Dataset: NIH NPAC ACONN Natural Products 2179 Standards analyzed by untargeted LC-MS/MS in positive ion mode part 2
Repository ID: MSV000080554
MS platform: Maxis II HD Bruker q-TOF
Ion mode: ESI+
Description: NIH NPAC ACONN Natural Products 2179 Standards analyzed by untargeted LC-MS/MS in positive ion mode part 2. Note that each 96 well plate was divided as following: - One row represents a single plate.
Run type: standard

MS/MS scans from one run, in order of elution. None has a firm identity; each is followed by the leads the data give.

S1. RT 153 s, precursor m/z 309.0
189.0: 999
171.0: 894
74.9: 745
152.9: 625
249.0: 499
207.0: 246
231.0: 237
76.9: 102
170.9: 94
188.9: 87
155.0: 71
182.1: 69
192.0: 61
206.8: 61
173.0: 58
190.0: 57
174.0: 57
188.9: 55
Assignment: Likely inorganic or metal-containing ion. (p = 0.80)

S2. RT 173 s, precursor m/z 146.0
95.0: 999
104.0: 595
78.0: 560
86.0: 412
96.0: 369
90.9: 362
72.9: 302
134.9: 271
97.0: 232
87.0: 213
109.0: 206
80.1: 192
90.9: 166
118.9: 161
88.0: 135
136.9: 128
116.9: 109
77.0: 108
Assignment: Likely inorganic or metal-containing ion. This scan alone may not settle the call. (p = 0.66)

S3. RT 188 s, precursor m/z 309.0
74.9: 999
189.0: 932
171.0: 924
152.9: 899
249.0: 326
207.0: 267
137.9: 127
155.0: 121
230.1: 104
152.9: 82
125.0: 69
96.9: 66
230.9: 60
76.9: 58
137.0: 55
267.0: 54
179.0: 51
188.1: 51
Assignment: Likely inorganic or metal-containing ion. (p = 0.80)

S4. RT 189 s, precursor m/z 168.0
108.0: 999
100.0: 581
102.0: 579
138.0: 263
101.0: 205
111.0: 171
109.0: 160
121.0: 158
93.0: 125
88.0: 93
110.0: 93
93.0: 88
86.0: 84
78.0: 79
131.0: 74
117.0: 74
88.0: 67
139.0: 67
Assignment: Reads as magnesium adduct ion (MgC5H8N2OS+). (p = 0.67)

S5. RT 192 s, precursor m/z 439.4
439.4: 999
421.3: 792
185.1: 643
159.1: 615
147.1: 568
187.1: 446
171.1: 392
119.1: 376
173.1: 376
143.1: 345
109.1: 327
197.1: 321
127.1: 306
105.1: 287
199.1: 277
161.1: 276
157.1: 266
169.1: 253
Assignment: Tentative composition C30H47O2+. (p = 0.88)

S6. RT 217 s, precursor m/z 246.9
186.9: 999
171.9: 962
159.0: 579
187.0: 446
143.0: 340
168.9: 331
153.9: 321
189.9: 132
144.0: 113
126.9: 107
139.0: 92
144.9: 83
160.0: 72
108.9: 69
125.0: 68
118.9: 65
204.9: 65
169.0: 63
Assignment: Likely inorganic or metal-containing ion. This scan alone may not settle the call. (p = 0.54)

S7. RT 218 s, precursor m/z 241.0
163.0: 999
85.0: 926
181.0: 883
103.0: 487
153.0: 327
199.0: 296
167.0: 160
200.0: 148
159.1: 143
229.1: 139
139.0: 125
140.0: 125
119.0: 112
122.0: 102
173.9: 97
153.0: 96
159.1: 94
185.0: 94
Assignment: Likely inorganic or metal-containing ion. (p = 0.80)

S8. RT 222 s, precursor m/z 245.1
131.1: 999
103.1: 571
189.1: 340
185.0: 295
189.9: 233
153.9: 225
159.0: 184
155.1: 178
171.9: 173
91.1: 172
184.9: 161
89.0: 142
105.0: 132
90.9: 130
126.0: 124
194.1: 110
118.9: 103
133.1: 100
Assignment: [M+H]+ of C15H16O3; best candidate, uncertain: Osthole, COc1ccc2ccc(=O)oc2c1CC=C(C)C. (p = 0.56).
Chance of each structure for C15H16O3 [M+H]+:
Osthole, COc1ccc2ccc(=O)oc2c1CC=C(C)C: 0.56
7-methoxy-8-(3-methylbut-3-enyl)chromen-2-one, C=C(C)CCc1c(OC)ccc2ccc(=O)oc12: 0.03
none of these: 0.41

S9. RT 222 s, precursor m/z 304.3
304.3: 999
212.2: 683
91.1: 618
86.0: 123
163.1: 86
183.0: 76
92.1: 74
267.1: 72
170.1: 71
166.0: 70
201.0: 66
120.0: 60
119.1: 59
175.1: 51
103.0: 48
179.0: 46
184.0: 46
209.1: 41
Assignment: Tentative composition C21H38N+.

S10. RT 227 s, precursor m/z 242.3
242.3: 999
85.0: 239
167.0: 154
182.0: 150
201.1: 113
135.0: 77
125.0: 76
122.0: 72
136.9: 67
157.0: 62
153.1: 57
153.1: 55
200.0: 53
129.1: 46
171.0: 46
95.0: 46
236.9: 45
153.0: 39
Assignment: Tentative composition C16H36N+. This scan alone may not settle the call.

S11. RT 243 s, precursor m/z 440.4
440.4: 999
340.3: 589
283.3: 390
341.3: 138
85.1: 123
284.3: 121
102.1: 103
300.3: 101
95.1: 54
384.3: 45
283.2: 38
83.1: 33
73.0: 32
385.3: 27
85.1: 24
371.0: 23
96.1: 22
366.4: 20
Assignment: C27H54NO3+; most likely C27H53NO3 as [M+H]+. No structure assigned. (p = 0.90).
Chance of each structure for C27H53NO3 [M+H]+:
CCCCCCCCCCCCCCCC(=O)OCCN1C(C)(C)CC(O)CC1(C)C (in silico): 0.20
none of these: 0.80

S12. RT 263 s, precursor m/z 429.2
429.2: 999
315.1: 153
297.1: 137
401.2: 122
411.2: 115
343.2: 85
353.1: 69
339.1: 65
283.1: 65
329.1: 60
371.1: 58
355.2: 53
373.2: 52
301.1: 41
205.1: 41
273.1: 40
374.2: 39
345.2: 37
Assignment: Tentative composition C25H33O6+. (p = 0.78)

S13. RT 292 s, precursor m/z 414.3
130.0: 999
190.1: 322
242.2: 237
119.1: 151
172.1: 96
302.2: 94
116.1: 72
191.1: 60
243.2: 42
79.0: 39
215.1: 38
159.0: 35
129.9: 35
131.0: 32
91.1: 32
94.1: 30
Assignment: C23H44NO5+; most likely C23H43NO5 as [M+H]+. No structure assigned. This scan alone may not settle the call. (p = 0.88)

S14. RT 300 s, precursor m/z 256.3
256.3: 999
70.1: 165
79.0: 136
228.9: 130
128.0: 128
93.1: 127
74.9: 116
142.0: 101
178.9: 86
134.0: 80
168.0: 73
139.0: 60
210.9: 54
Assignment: Tentative composition C16H34NO+. This scan alone may not settle the call.

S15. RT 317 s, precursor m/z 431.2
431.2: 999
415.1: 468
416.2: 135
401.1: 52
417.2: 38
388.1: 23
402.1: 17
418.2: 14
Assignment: [M+H]+ of C26H26N2O2S; best candidate, uncertain: CC(C)(C)c1ccc2oc(-c3ccc(-c4nc5cc(C(C)(C)C)ccc5o4)s3)nc2c1. Likely class: Benzoxazoles. (p = 0.56).
Chance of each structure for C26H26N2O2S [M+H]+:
CC(C)(C)c1ccc2oc(-c3ccc(-c4nc5cc(C(C)(C)C)ccc5o4)s3)nc2c1: 0.56
CC1(C)CCN2CCC(C)(C)c3c2c1cc1cc(-c2nc4ccccc4s2)c(=O)oc31: 0.05
none of these: 0.39

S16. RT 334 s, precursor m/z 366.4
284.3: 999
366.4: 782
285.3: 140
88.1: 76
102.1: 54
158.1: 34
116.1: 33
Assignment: Likely N-cyclohexyloctadecanamide, CCCCCCCCCCCCCCCCCC(=O)NC1CCCCC1 or a close isomer (C24H47NO, [M+H]+). Likely class: Fatty Acyls. (p = 0.77).
Chance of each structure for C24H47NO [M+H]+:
N-cyclohexyloctadecanamide, CCCCCCCCCCCCCCCCCC(=O)NC1CCCCC1: 0.77
none of these: 0.23

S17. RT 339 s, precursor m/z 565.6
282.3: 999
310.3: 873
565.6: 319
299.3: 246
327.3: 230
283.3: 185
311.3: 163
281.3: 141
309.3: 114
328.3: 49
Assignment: Likely N-[2-(hexadecanoylamino)ethyl]octadecanamide, CCCCCCCCCCCCCCCCCC(=O)NCCNC(=O)CCCCCCCCCCCCCCC or a close isomer (C36H72N2O2, [M+H]+). Likely class: Fatty Acyls. (p = 0.73).
Chance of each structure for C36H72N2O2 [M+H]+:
N-[2-(hexadecanoylamino)ethyl]octadecanamide, CCCCCCCCCCCCCCCCCC(=O)NCCNC(=O)CCCCCCCCCCCCCCC: 0.73
none of these: 0.27

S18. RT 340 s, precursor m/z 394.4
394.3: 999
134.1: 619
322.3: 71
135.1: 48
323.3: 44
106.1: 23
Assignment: [M+H]+ of C28H43N, probably DODPA, CC(C)(C)CC(C)(C)c1ccc(Nc2ccc(C(C)(C)CC(C)(C)C)cc2)cc1. (p = 0.79).
Chance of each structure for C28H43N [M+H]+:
DODPA, CC(C)(C)CC(C)(C)c1ccc(Nc2ccc(C(C)(C)CC(C)(C)C)cc2)cc1: 0.79
none of these: 0.21

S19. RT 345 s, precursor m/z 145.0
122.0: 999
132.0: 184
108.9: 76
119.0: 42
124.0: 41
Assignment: Reads as iron adduct ion (FeC3H7NO2+). This scan alone may not settle the call. (p = 0.83)

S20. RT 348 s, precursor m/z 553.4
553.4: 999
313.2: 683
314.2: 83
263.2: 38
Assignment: Tentative composition C30H58NaO5S+. (p = 0.71).
Chance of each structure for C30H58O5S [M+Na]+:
Didodecyl 3,3'-sulphinylbispropionate, CCCCCCCCCCCCOC(=O)CC[S+]([O-])CCC(=O)OCCCCCCCCCCCC: 0.37
none of these: 0.63

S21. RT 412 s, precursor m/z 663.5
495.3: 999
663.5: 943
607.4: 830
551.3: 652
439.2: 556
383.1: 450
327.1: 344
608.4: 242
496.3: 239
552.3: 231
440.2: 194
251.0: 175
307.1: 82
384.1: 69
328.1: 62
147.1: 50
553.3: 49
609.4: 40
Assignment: [M+H]+ of C42H63O4P, probably Tris(2,4-di-tert-butylphenyl)phosphate, CC(C)(C)c1ccc(OP(=O)(Oc2ccc(C(C)(C)C)cc2C(C)(C)C)Oc2ccc(C(C)(C)C)cc2C(C)(C)C)c(C(C)(C)C)c1. Likely class: Organic phosphoric acids and derivatives. (p = 0.83).
Chance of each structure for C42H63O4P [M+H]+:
Tris(2,4-di-tert-butylphenyl)phosphate, CC(C)(C)c1ccc(OP(=O)(Oc2ccc(C(C)(C)C)cc2C(C)(C)C)Oc2ccc(C(C)(C)C)cc2C(C)(C)C)c(C(C)(C)C)c1: 0.83
none of these: 0.17

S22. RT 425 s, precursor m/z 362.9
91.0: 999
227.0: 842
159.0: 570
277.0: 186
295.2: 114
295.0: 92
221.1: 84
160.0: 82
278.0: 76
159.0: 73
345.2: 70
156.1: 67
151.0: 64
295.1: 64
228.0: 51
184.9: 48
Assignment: Reads as salt cluster ion (C2H9O10SNa6+). (p = 0.97)

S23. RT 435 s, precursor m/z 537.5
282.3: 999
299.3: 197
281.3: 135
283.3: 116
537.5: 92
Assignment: [M+H]+ of C34H68N2O2; a weak lead is N-[2-(hexadecanoylamino)ethyl]hexadecanamide, CCCCCCCCCCCCCCCC(=O)NCCNC(=O)CCCCCCCCCCCCCCC or something close to it. Likely class: Fatty Acyls. (p = 0.68).
Chance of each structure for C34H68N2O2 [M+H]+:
N-[2-(hexadecanoylamino)ethyl]hexadecanamide, CCCCCCCCCCCCCCCC(=O)NCCNC(=O)CCCCCCCCCCCCCCC: 0.68
none of these: 0.32

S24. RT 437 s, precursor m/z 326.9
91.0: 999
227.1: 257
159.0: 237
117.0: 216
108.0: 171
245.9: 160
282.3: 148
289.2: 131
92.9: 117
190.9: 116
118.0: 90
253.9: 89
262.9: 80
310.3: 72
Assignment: Reads as salt cluster ion (C2H6O6Cl2Na4K+). This scan alone may not settle the call. (p = 0.95)

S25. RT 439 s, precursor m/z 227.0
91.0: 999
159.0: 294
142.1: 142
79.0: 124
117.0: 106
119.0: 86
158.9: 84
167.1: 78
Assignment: Reads as salt cluster ion (C3HO4F3Na3+). This scan alone may not settle the call. (p = 0.87)
